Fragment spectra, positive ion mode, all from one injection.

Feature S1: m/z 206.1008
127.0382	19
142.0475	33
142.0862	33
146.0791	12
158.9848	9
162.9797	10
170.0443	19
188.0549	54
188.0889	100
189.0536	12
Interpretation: Likely formula C8H15NO5 ([M+H]+, ion C8H16NO5+). RT 0.4 min.

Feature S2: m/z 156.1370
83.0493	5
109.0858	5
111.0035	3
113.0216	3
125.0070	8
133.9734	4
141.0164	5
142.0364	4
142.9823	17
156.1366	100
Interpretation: Ion formula probably C9H18NO+. RT 0.5 min.

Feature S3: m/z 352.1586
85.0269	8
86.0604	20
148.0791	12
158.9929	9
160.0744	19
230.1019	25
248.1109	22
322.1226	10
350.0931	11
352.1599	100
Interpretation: Small ions: 86.0604 C4H8NO+. RT 0.7 min.

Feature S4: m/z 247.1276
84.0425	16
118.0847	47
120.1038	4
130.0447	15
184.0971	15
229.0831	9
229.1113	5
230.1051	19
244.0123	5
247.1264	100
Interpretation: Likely formula C10H18N2O5 ([M+H]+, ion C10H19N2O5+). RT 0.7 min.

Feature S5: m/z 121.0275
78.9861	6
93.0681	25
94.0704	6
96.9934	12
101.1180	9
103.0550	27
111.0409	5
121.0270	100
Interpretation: Ion formula probably C7H5O2+. The call may need more than this one scan. RT 0.8 min.

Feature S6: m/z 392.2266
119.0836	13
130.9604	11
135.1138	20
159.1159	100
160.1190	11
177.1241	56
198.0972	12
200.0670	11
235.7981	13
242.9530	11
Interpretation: Small ions: 159.1159 C12H15+. RT 0.9 min.

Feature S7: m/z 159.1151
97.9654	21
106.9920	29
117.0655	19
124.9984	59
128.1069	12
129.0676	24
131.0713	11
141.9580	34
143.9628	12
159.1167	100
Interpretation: Ion formula probably C12H15+. This scan alone may not settle the call. Much of the strong signal is not assigned to this ion. RT 0.9 min.

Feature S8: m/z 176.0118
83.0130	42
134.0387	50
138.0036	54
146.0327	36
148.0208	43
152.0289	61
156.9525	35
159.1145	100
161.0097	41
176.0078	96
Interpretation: Small ions: 83.0130 C4H3O2+. RT 1.0 min.

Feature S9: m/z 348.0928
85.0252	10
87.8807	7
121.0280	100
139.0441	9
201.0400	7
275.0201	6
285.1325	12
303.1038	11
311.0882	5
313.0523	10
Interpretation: Unknown. RT 1.1 min.

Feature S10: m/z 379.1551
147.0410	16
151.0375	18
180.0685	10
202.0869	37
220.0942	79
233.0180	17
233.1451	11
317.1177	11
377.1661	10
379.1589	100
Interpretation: Not annotated. RT 1.2 min.

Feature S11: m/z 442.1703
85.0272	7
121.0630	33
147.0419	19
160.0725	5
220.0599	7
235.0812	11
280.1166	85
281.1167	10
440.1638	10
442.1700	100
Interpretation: Neutral losses: C6H10O5 to 280.1166. Small ions: 85.0272 C4H5O2+. RT 1.2 min.

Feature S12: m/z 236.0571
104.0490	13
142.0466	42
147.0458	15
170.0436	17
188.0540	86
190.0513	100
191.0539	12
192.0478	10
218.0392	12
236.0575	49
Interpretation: Likely formula C8H13NO5S ([M+H]+, ion C8H14NO5S+). Class: Carboxylic acids and derivatives. RT 1.2 min.
Peak assignments: m/z 104.0490 C7H6N+; m/z 147.0458 C6H11O2S+; m/z 170.0436 C7H8NO4+; m/z 188.0540 C7H10NO5+; m/z 190.0513 C7H12NO3S+; m/z 236.0575 precursor

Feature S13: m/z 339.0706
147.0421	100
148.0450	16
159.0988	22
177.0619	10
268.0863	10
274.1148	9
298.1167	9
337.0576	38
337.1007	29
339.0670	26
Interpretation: Ion formula probably C15H15O9+. This scan alone may not settle the call. RT 1.3 min.

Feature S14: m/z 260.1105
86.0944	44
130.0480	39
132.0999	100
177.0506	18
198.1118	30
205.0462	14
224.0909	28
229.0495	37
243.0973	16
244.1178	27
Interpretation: Ion formula probably C11H18NO6+. RT 1.4 min.

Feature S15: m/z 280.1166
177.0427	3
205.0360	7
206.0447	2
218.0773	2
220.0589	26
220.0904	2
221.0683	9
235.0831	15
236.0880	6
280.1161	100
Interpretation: Likely formula C14H17NO5 ([M+H]+, ion C14H18NO5+). This scan alone may not settle the call. RT 1.4 min.
Peak assignments: m/z 205.0360 C10H7NO4+•; m/z 206.0447 C10H8NO4+; m/z 220.0589 C11H10NO4+; m/z 221.0683 C11H11NO4+•; m/z 235.0831 C12H13NO4+•; m/z 280.1161 precursor

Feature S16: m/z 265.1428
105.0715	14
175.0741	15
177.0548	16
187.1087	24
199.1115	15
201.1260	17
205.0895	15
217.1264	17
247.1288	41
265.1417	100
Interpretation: Neutral losses: CH2O2 + H2O to 201.1260. RT 1.5 min.

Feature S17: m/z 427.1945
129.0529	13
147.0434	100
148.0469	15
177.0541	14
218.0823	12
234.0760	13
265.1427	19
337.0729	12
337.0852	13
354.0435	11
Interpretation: Likely formula C21H30O9 ([M+H]+, ion C21H31O9+). This scan alone may not settle the call. RT 1.5 min.
Peak assignments: m/z 129.0529 C6H9O3+; m/z 147.0434 C9H7O2+; m/z 177.0541 C10H9O3+; m/z 265.1427 C15H21O4+

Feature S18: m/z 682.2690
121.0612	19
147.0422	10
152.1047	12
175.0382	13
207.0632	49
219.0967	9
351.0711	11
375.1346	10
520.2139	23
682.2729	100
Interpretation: Neutral losses: C6H10O5 to 520.2139. RT 1.8 min.

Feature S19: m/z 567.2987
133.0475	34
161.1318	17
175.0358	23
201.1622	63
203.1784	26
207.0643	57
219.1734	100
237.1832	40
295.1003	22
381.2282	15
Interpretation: Small ions: 161.1318 C12H17+. RT 1.8 min.

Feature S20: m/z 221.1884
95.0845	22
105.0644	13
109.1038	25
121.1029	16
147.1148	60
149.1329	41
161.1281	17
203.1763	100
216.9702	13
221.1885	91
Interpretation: The ion is C15H25O+. RT 1.9 min.

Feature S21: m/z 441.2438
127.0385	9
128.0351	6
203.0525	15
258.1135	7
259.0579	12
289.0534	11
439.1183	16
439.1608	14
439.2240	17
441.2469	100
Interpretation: Small ions: 127.0385 C6H7O3+. RT 2.0 min.

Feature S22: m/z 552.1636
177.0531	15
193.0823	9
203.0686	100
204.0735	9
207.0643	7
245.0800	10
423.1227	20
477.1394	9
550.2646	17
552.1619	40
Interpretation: Likely formula C24H29N3O10S ([M+H]+, ion C24H30N3O10S+). This scan alone may not settle the call. RT 2.1 min.
Peak assignments: m/z 177.0531 C10H9O3+; m/z 203.0686 C12H11O3+; m/z 207.0643 C11H11O4+; m/z 552.1619 precursor
Candidates for C24H29N3O10S [M+H]+, with the chance of each: CC1(C)Oc2ccc3ccc(=O)oc3c2C(SCC(NC(=O)CCC(N)C(=O)O)C(=O)NCC(=O)O)C1O (in silico), p=12%; not listed, p=88%

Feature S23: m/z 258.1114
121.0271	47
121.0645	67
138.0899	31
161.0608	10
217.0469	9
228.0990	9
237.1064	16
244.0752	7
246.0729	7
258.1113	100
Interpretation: Likely formula C15H15NO3 ([M+H]+, ion C15H16NO3+). RT 2.2 min.
Peak assignments: m/z 121.0271 C7H5O2+; m/z 121.0645 C8H9O+; m/z 138.0899 C8H12NO+; m/z 228.0990 C14H14NO2+; m/z 258.1113 precursor

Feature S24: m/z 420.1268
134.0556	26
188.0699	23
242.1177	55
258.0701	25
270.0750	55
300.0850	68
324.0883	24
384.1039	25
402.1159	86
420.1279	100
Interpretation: Likely formula C20H21NO9 ([M+H]+, ion C20H22NO9+). RT 2.2 min.
Peak assignments: m/z 188.0699 C11H10NO2+; m/z 258.0701 C11H14O7+•; m/z 270.0750 C15H12NO4+; m/z 300.0850 C16H14NO5+; m/z 384.1039 C20H18NO7+; m/z 402.1159 C20H20NO8+; m/z 420.1279 precursor
Candidates for C20H21NO9 [M+H]+, with the chance of each: Cn1c2c(O)cccc2c(=O)c2c(O)cc(O)c(C3OC(CO)C(O)C(O)C3O)c21 (in silico), p=5%; Cn1c2cccc(O)c2c(=O)c2c(O)c(C3OC(CO)C(O)C(O)C3O)c(O)cc21 (in silico), p=5%; not listed, p=90%

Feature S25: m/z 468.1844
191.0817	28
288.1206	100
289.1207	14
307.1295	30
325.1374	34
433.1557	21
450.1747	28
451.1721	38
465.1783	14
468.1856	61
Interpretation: Likely formula C22H29NO10 ([M+H]+, ion C22H30NO10+). RT 2.4 min.
Peak assignments: m/z 288.1206 C16H18NO4+; m/z 289.1207 C20H17O2+; m/z 307.1295 C20H19O3+; m/z 450.1747 C22H28NO9+; m/z 468.1856 precursor

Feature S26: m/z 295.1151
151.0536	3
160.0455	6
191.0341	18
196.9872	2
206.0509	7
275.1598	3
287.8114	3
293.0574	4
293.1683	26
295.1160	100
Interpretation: The ion is C15H19O6+. This scan alone may not settle the call. RT 2.4 min.

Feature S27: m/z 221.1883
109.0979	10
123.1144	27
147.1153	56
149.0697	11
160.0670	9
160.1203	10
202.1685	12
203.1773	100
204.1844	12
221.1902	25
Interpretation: Likely formula C15H24O ([M+H]+, ion C15H25O+). RT 2.4 min.
Peak assignments: m/z 147.1153 C11H15+; m/z 203.1773 C15H23+; m/z 221.1902 precursor
Candidates for C15H24O [M+H]+, with the chance of each: b-Caryophyllene oxide, C=C1CCC2OC2(C)CCC2C1CC2(C)C, p=16%; not listed, p=84%

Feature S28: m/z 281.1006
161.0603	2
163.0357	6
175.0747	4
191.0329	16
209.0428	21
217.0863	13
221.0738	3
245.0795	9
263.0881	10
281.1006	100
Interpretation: Likely formula C14H16O6 ([M+H]+, ion C14H17O6+). RT 2.5 min.
Peak assignments: m/z 175.0747 C11H11O2+; m/z 191.0329 C10H7O4+; m/z 209.0428 C10H9O5+; m/z 245.0795 C14H13O4+; m/z 263.0881 C14H15O5+; m/z 281.1006 precursor

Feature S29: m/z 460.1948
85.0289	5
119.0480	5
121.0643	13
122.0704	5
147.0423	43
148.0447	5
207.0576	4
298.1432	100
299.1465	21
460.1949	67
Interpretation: Likely formula C24H29NO8 ([M+H]+, ion C24H30NO8+). RT 2.6 min.
Peak assignments: m/z 85.0289 C4H5O2+; m/z 119.0480 C8H7O+; m/z 121.0643 C8H9O+; m/z 147.0423 C9H7O2+; m/z 298.1432 C18H20NO3+; m/z 460.1949 precursor
Candidates for C24H29NO8 [M+H]+, with the chance of each: CN(CCc1ccc(OC2OC(CO)C(O)C(O)C2O)cc1)C(=O)C=Cc1ccc(O)cc1 (in silico), p=10%; not listed, p=90%

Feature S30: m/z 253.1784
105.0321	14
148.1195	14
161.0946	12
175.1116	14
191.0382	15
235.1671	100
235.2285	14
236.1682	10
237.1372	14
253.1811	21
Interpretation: Likely formula C15H24O3 ([M+H]+, ion C15H25O3+). RT 2.7 min.
Peak assignments: m/z 105.0321 C7H5O+; m/z 175.1116 C12H15O+; m/z 235.1671 C15H23O2+; m/z 253.1811 precursor
Candidates for C15H24O3 [M+H]+, with the chance of each: Helminthosporic acid, CC1=C(C(=O)O)C2C(C(C)C)CCC1(C)C2CO, p=6%; Acorusdiol, CC1=C2C(=O)C(C(C)C)CCC2(C)C(O)CC1O, p=4%; not listed, p=90%

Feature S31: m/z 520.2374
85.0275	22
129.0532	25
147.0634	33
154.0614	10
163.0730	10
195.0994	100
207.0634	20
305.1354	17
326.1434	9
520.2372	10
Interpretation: [M+NH4]+ of C23H34O12; a weak lead is C=CCc1cc(OC)c(OC2OC(COC3OC(C)C(O)C(O)C3O)C(O)C(O)C2O)c(OC)c1 or something close to it. RT 2.8 min.
Peak assignments: m/z 85.0275 C4H5O2+; m/z 129.0532 C6H9O3+; m/z 147.0634 C6H11O4+; m/z 154.0614 C8H10O3+•; m/z 195.0994 C11H15O3+; m/z 207.0634 C11H11O4+; m/z 326.1434 C12H24NO9+; m/z 520.2372 precursor
Candidates for C23H34O12 [M+NH4]+, with the chance of each: C=CCc1cc(OC)c(OC2OC(COC3OC(C)C(O)C(O)C3O)C(O)C(O)C2O)c(OC)c1, p=37%; not listed, p=63%

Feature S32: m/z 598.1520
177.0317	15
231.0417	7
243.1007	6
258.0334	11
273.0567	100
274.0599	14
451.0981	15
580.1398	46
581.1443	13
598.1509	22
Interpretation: Neutral losses: H2O to 580.1398. Ranked ion formulas (unconfirmed): C27H29NNaO13+ (96% of fragment height). RT 3.0 min.

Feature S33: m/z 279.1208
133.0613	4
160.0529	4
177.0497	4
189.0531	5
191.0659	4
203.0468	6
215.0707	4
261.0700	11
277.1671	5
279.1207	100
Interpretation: Ion formula probably C15H19O5+. RT 3.1 min.

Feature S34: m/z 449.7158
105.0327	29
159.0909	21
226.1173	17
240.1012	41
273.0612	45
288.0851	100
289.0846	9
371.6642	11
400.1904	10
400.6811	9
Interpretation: Unknown. RT 3.2 min.

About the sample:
Species: Citrus sinensis
Acquired on: maXis 4G
Preparation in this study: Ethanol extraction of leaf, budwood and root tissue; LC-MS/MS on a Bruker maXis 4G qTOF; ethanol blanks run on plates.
Genotype: rootstock Sour Orange
Disease rating: 2
Setting: orchard grove
Material: Budwood
Strain: Parson Brown scion
Health: Survivor
Extract: ethanol
Title: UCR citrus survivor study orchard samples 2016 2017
